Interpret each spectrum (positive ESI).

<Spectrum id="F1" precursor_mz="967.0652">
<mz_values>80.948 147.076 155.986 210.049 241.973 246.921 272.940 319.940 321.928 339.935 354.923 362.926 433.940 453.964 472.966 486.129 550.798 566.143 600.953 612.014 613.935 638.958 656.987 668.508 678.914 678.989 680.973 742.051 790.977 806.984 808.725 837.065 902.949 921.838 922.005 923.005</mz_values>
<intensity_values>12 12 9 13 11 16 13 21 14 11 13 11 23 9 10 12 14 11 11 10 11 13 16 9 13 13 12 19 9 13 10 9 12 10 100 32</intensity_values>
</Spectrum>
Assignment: Mass differences fit C2H7N to 922.005. Low-mass fragments fit 147.076 C5H11N2O3+. tR 1.6 min.

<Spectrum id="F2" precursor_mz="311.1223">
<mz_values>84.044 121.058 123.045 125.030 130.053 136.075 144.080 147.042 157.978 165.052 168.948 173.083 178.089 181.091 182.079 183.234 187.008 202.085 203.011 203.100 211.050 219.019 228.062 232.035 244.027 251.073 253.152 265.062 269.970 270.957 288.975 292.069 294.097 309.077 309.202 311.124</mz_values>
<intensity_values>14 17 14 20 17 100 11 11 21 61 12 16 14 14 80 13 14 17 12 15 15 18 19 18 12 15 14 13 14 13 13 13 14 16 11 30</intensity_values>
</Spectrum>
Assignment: Mass differences fit C5H7NO3 to 182.079. Low-mass fragments fit 144.080 C10H10N+, 136.075 C8H10NO+, 84.044 C4H6NO+. Often a marker: 136.075 (tyrosine immonium); isomers are possible. tR 1.9 min.

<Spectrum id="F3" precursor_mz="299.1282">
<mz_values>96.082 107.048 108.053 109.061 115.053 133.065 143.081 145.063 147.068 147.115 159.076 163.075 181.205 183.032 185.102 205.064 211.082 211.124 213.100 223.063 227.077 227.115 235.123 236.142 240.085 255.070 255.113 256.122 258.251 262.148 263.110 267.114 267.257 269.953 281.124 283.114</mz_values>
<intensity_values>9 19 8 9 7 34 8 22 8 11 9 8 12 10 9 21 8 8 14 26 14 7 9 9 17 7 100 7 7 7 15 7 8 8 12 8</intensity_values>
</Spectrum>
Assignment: Best ion formula, uncertain: C18H19O4+. This scan alone may not settle the call. Much of the strong signal is not assigned to this ion. tR 4.0 min.

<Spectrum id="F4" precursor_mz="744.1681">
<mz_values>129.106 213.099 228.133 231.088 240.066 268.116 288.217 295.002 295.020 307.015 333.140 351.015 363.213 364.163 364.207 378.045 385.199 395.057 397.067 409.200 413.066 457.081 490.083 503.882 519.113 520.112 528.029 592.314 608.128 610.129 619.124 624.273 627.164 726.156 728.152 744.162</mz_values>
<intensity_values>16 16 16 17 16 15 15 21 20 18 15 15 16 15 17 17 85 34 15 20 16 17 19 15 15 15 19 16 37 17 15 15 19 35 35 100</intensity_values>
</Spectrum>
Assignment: Mass differences fit H2O to 726.156. tR 4.4 min.

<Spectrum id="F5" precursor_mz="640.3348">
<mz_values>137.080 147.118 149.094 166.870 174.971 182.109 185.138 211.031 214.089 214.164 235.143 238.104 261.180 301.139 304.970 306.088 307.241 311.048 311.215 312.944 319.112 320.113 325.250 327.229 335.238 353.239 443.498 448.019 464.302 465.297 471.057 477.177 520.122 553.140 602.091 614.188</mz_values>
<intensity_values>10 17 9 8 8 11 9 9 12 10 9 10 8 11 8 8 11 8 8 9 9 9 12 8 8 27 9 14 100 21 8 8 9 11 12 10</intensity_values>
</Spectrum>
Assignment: Mass differences fit C6H8O6 to 464.302. Low-mass fragments fit 137.080 C5H13O4+. tR 4.5 min.

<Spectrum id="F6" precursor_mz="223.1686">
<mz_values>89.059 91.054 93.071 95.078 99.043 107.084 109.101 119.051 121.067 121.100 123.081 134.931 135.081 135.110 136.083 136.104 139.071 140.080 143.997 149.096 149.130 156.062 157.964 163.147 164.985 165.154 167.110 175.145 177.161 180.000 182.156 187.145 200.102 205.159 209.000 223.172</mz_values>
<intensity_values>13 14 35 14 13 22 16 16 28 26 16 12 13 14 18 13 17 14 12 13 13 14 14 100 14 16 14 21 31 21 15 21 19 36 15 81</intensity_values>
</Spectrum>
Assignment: Mass differences fit H2O to 205.159, C2H4O2 to 163.147. Low-mass fragments fit 109.101 C8H13+, 91.054 C7H7+. tR 4.8 min.

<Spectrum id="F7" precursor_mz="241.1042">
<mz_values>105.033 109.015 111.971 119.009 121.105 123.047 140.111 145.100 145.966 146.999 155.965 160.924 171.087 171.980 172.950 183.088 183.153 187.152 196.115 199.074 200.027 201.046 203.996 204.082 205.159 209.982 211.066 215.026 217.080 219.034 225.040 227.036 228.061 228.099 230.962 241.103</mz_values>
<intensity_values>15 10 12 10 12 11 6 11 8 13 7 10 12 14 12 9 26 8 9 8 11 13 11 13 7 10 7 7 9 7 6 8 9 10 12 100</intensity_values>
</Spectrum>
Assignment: Low-mass fragments fit 171.087 C6H11N4O2+. tR 4.9 min.

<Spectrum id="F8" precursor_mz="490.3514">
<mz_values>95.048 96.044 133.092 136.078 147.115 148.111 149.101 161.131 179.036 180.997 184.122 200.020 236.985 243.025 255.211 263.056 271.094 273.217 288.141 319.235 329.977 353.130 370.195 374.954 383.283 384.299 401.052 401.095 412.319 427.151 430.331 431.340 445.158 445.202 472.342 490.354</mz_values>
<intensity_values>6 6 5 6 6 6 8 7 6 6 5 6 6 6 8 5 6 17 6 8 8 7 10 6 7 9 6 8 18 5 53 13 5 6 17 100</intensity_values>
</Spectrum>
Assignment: Low-mass fragments fit 148.111 C10H14N+, 96.044 C5H6NO+. tR 5.2 min.

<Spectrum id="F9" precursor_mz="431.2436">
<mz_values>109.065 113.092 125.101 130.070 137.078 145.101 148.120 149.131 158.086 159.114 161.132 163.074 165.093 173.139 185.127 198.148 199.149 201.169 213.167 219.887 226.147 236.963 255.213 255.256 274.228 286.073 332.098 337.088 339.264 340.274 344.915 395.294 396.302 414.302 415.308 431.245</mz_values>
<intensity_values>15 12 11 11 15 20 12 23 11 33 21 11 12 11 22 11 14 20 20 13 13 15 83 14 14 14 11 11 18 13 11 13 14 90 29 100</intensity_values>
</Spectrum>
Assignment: Low-mass fragments fit 173.139 C7H17N4O+, 161.132 C12H17+, 145.101 C11H13+, 109.065 C7H9O+. tR 5.5 min.

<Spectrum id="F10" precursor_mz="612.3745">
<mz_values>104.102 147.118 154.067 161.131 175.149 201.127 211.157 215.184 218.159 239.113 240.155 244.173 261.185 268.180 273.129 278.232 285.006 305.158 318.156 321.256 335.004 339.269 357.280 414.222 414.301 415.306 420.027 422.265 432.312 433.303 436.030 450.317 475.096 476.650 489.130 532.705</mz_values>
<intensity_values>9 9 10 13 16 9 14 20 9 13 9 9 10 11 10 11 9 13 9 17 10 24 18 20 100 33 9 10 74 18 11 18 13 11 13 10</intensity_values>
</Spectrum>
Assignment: Best ion formula, uncertain: C32H54NO10+. tR 5.5 min.

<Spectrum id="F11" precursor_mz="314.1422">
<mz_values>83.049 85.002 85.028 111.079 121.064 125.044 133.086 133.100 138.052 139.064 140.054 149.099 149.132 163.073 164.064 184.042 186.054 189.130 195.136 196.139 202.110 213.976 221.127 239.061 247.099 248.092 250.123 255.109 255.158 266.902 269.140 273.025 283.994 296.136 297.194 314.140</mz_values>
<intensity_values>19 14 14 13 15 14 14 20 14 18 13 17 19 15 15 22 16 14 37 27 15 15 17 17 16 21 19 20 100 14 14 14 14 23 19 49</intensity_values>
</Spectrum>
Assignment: Low-mass fragments fit 149.132 C11H17+, 133.086 C6H13O3+, 85.028 C4H5O2+, 83.049 C5H7O+. tR 5.7 min.

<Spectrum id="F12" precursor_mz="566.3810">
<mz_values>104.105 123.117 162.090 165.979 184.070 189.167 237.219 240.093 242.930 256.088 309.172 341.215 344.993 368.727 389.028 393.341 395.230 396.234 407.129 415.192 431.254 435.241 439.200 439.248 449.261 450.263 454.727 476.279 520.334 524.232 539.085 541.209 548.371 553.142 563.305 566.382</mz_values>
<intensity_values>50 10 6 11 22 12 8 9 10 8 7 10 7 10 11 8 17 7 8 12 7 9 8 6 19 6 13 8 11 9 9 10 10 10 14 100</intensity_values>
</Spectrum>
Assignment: Best ion formula, uncertain: C28H57NO8P+. tR 7.0 min.

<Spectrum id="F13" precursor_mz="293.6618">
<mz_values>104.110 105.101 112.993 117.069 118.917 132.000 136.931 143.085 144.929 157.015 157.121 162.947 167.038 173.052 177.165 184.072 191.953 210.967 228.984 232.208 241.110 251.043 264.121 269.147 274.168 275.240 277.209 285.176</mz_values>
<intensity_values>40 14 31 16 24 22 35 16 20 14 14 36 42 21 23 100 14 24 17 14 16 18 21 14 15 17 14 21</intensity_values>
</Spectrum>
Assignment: No annotation. tR 8.3 min.

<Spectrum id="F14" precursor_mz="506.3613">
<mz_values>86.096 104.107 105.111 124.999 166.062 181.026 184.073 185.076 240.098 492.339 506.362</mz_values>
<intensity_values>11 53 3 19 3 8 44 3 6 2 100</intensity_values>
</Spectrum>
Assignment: A weak lead: LPC O-18:2, C26H52NO6P, [M+H]+. Estimated probability 0.51. tR 8.3 min.
Peaks:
86.096 C5H12N+
104.107 C5H14NO+
124.999 C2H6O4P+
166.062 C5H13NO3P+
181.026 C5H10O5P+
184.073 C5H15NO4P+
240.098 C8H19NO5P+
506.362 C26H53NO6P+ (precursor)

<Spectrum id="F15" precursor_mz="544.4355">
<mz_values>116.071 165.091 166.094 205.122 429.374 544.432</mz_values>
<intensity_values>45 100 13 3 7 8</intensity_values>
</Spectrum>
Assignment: Low-mass fragments fit 165.091 C10H13O2+, 116.071 C5H10NO2+. tR 11.3 min.

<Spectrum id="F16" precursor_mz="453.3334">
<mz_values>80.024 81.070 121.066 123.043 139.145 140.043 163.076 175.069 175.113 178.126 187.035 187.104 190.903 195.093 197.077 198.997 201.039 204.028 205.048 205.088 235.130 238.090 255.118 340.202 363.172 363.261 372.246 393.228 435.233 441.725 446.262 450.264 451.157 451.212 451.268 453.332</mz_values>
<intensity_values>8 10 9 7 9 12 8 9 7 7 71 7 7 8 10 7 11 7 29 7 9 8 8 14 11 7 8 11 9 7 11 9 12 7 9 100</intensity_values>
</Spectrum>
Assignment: Low-mass fragments fit 123.043 C7H7O2+, 81.070 C6H9+, 80.024 C3H2N3+. tR 13.6 min.

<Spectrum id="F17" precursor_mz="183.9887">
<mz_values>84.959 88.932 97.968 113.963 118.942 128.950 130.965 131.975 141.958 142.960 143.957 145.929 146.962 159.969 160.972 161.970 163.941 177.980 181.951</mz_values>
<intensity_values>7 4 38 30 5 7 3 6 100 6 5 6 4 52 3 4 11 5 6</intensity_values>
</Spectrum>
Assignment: Likely inorganic or metal-containing ion. Estimated probability 0.80. tR 15.0 min.

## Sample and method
Sample origin: Homo sapiens
Instrument: maXis 4G
Preparation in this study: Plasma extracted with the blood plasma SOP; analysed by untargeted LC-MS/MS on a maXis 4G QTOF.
Clinical group: healthy
Material: blood plasma
Project: Nobel twin study blood plasma
Keywords: blood, serum, twins, NAFLD, Cirrhosis
